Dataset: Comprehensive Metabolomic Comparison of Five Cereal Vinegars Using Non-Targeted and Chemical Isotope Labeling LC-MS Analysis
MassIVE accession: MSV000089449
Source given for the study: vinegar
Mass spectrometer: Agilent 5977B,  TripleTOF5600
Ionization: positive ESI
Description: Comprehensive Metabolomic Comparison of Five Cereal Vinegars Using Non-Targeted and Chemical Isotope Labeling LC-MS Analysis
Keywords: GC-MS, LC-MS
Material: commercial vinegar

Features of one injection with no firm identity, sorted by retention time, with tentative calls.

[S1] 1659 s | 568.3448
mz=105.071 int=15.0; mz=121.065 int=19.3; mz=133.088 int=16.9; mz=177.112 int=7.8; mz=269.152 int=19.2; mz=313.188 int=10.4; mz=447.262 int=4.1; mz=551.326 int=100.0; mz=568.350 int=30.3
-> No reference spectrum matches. Formula candidates: C30H50NO9+ (score 0.23, explains 96%). Fragments with one fitting formula: 105.071 C8H9+.

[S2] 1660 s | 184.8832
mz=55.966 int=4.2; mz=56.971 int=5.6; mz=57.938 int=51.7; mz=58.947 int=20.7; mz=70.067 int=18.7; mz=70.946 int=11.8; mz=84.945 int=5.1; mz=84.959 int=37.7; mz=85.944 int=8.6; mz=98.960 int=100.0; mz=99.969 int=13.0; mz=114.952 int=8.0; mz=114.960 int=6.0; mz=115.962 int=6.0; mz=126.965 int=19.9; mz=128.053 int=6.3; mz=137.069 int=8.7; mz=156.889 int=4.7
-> Reads as inorganic or metal-containing ion. Confidence 0.80.

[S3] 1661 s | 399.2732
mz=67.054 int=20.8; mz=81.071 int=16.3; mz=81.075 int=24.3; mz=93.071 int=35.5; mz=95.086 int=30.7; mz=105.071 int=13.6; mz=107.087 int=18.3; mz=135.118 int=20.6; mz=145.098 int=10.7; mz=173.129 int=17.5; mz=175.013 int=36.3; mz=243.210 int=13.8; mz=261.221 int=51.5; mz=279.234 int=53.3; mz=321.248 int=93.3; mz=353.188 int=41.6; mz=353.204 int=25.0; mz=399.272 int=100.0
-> Best ion formula, uncertain: C22H39O6+.

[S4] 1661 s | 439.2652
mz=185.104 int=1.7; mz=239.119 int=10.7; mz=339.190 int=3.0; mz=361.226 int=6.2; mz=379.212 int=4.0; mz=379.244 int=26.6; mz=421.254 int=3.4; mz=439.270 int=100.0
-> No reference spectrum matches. Formula: undetermined. Losses from the precursor: H2O to 421.254, C2H4O2 to 379.244.

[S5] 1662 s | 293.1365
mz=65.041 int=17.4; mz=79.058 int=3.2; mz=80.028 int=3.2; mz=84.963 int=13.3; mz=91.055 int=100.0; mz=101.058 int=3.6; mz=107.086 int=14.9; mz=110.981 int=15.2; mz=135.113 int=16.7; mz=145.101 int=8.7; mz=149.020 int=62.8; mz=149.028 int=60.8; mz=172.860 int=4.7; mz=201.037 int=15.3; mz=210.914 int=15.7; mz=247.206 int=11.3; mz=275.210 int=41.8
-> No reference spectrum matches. Formula: undetermined. Fragments with one fitting formula: 145.101 C11H13+, 107.086 C8H11+, 91.055 C7H7+.

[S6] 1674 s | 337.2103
mz=55.057 int=7.3; mz=68.054 int=12.1; mz=80.051 int=33.9; mz=107.077 int=17.4; mz=122.096 int=65.8 = C8H12N+; mz=127.884 int=9.5; mz=132.080 int=74.1 = C9H10N+; mz=136.113 int=39.7 = C9H14N+; mz=146.097 int=10.2 = C10H12N+; mz=150.091 int=85.1 = C9H12NO+; mz=164.106 int=28.7 = C10H14NO+; mz=178.083 int=37.9; mz=179.083 int=7.5; mz=233.089 int=17.1; mz=235.060 int=8.6; mz=235.181 int=100.0 = C14H23N2O+; mz=263.175 int=9.1 = C15H23N2O2+ (C3H6O2 lost); mz=272.946 int=9.3
-> Best ion formula, uncertain: C18H29N2O4+. Confidence 0.69.

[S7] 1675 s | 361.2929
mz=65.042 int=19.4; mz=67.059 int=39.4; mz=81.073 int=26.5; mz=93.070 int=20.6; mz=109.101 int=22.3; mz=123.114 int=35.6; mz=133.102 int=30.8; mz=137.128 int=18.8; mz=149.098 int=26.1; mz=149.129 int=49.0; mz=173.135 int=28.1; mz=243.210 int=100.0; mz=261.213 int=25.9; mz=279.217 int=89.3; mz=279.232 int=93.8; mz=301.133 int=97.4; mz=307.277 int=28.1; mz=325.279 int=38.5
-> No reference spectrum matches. Formula: undetermined. Fragments with one fitting formula: 133.102 C10H13+, 109.101 C8H13+, 93.070 C7H9+.

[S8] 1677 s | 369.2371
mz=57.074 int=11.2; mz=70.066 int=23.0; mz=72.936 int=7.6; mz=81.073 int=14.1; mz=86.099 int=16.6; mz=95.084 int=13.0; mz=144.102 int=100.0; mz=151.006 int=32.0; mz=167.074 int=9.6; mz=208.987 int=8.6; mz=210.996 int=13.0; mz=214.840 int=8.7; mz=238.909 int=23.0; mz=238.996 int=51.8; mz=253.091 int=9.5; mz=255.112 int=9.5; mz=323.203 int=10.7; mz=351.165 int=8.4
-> Best ion formula, uncertain: C19H33N2O5+.

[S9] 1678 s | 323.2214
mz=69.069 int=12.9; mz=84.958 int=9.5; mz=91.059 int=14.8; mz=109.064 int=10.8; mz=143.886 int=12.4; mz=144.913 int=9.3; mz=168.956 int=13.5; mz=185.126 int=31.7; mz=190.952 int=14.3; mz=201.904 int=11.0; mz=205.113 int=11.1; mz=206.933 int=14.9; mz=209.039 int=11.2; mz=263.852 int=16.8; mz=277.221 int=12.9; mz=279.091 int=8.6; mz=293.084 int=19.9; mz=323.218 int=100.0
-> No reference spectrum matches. Formula: undetermined. Fragments with one fitting formula: 69.069 C5H9+.

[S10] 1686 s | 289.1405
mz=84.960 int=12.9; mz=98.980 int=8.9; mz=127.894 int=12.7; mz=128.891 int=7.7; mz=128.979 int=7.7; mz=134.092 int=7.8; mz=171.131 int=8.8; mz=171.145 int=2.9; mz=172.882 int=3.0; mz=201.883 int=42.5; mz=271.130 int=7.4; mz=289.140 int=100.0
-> Composition C15H22NaO4+; not identified further. This ion alone may not settle the call.

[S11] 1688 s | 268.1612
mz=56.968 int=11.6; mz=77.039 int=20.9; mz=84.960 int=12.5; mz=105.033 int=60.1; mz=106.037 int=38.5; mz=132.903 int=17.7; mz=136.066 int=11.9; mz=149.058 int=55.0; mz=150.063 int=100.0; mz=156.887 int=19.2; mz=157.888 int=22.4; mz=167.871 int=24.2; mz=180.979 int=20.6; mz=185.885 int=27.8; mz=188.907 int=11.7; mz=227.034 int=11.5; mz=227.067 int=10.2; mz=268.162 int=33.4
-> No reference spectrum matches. Formula: undetermined.

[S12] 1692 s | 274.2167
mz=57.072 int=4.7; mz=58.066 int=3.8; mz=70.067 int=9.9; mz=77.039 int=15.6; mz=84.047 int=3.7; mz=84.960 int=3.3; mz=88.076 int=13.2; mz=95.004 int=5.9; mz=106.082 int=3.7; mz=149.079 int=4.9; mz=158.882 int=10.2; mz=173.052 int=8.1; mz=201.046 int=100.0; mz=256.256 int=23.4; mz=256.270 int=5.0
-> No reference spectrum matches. Formula: undetermined. Fragments with one fitting formula: 88.076 C4H10NO+, 77.039 C6H5+.

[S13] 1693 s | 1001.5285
mz=163.058 int=10.9; mz=203.172 int=10.9; mz=203.187 int=4.9; mz=217.173 int=10.1; mz=243.220 int=8.0; mz=309.263 int=6.0; mz=365.316 int=4.9; mz=405.352 int=56.6 = C30H45+; mz=423.341 int=10.5; mz=423.365 int=100.0 = C30H47O+; mz=483.371 int=20.6 = C28H51O6+; mz=501.153 int=7.6 = C29H25O8+; mz=581.381 int=67.8 = C36H53O6+; mz=599.376 int=33.4 = C32H55O10+; mz=659.405 int=10.9; mz=659.433 int=17.5 = C35H63O11+; mz=677.421 int=39.9; mz=1001.532 int=32.4 = C50H81O20+ (precursor)
-> Best ion formula, uncertain: C50H81O20+. Confidence 0.55.

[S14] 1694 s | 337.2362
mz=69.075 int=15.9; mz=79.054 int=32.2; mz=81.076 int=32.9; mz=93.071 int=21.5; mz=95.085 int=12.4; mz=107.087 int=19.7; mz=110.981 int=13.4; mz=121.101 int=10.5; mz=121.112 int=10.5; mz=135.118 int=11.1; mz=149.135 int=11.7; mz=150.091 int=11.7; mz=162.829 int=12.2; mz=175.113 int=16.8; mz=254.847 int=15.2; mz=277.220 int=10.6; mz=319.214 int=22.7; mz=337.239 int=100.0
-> Composition C20H33O4+; not identified further.

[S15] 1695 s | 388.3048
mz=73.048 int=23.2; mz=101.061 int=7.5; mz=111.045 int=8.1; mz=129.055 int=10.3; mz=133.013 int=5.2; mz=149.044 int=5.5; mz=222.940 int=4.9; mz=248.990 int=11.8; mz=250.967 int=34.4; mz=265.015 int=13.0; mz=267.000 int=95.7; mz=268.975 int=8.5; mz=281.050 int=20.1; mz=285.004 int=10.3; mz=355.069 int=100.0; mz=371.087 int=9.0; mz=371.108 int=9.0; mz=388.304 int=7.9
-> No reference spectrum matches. Formula: undetermined. Fragments with one fitting formula: 129.055 C6H9O3+, 111.045 C6H7O2+, 101.061 C5H9O2+.

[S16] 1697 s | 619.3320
mz=258.148 int=100.0 = C16H20NO2+; mz=473.232 int=10.4; mz=601.324 int=3.9; mz=601.339 int=11.7; mz=619.323 int=35.7
-> Best ion formula, uncertain: C31H47N4O9+. Confidence 0.82.
Structure candidates for C31H46N4O9 [M+H]+, most likely first: CC(C)CC1OC(=O)C(C)NC(=O)C(C(C)CO)OC(=O)C(C)N(C)C(=O)C(C)NC(=O)C(Cc2ccccc2)N(C)C1=O (in silico): 0.07; CC(C)CC1OC(=O)C(CO)NC(=O)C(C(C)C)OC(=O)C(C)N(C)C(=O)C(C)NC(=O)C(Cc2ccccc2)N(C)C1=O (in silico): 0.04; something else: 0.89

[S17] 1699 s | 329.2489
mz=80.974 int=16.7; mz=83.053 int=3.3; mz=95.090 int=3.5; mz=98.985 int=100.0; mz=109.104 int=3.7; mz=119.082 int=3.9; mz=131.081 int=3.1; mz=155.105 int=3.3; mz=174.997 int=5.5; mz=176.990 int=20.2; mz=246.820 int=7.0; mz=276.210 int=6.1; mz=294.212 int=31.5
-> Best ion formula, uncertain: C18H34NO4+. The selected precursor is its M+1 isotope peak.

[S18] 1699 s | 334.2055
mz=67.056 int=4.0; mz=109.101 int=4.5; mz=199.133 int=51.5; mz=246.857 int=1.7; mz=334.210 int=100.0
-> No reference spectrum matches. Formula candidates: C16H32NO4S+ (score 0.14, explains 68%). Fragments with one fitting formula: 109.101 C8H13+.

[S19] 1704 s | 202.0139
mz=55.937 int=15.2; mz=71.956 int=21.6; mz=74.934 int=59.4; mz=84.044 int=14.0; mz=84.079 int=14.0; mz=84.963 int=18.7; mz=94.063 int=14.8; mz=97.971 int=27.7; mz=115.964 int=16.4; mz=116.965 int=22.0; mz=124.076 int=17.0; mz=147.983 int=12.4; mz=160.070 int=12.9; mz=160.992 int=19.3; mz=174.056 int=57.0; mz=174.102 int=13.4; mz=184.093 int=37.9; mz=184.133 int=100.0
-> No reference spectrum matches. Formula: undetermined. Losses from the precursor: 3 H2O to 147.983.

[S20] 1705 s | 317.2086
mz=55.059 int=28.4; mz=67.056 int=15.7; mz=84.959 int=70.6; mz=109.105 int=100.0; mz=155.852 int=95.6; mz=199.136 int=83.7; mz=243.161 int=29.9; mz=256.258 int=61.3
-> Best ion formula, uncertain: C18H30NaO3+. This ion alone may not settle the call.

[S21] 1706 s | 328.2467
mz=67.052 int=5.9; mz=77.042 int=7.5; mz=81.071 int=12.9; mz=91.058 int=8.9; mz=93.071 int=11.7; mz=95.085 int=41.7 = C7H11+; mz=98.981 int=5.7; mz=105.069 int=5.9 = C8H9+; mz=107.083 int=7.4; mz=109.107 int=7.5; mz=111.080 int=6.0 = C7H11O+; mz=125.099 int=14.4; mz=137.095 int=23.4; mz=165.080 int=25.7 = C9H11NO2+•; mz=229.114 int=6.5; mz=275.187 int=8.2; mz=275.202 int=53.2 = C18H27O2+ (2 H2O + NH3 lost); mz=293.210 int=100.0 = C18H29O3+ (H2O + NH3 lost)
-> Best ion formula, uncertain: C18H34NO4+. Confidence 0.85.

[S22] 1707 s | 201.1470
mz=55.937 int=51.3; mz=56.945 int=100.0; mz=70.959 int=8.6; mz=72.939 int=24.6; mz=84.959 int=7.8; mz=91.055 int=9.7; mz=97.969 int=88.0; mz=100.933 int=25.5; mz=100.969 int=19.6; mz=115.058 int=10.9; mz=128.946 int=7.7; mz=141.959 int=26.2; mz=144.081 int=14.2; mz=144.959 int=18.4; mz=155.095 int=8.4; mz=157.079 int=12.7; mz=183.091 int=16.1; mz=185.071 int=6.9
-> Reads as inorganic or metal-containing ion. Confidence 0.80.

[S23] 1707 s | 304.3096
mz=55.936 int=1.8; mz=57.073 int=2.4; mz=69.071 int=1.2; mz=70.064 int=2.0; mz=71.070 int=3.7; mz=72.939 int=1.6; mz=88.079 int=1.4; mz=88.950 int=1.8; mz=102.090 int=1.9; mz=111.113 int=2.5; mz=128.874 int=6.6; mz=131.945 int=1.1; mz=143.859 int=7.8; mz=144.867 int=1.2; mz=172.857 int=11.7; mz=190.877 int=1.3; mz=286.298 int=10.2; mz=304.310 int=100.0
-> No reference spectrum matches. Formula: undetermined. Fragments with one fitting formula: 70.064 C4H8N+.

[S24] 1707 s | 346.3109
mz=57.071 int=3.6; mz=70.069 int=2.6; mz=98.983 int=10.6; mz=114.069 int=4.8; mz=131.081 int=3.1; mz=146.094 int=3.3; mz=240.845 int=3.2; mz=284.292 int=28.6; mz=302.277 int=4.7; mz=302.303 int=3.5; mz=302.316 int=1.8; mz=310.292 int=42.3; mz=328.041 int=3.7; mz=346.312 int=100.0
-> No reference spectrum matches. Formula: undetermined. Losses from the precursor: 2 H2O to 310.292. Fragments with one fitting formula: 131.081 C5H11N2O2+.

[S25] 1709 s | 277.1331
mz=151.053 int=3.9; mz=178.068 int=3.8; mz=179.064 int=3.2; mz=205.076 int=100.0 = C14H9N2+ (C4H8O lost); mz=206.084 int=58.6 = C14H10N2+•; mz=207.090 int=3.2; mz=234.078 int=93.8 = C15H10N2O+•; mz=235.073 int=5.8; mz=235.090 int=22.9; mz=235.167 int=8.0; mz=277.134 int=85.2 = C18H17N2O+ (precursor)
-> Best ion formula, uncertain: C18H17N2O+. Confidence 0.88.
